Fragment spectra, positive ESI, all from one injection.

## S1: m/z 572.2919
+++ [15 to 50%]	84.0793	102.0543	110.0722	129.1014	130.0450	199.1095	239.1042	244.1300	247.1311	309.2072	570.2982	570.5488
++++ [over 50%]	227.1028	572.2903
Small ions: 102.0543 C4H8NO2+, 84.0793 C5H10N+. Possible markers: 84.0793 (lysine or pipecolate immonium). tR 249 s.

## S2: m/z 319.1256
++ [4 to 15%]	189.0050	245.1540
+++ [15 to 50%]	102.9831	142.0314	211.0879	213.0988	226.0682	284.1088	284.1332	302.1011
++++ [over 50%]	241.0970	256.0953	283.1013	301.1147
Mass differences fit H2O to 301.1147. tR 273 s.

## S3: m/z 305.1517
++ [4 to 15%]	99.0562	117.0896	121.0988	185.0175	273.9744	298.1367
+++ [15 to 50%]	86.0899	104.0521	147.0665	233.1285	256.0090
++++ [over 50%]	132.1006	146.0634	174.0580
No confident match or formula. tR 277 s.

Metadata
Organism or sample type: Mus musculus
Mass spectrometer: maXis
This injection: health: autism spectrum disorder model
Study: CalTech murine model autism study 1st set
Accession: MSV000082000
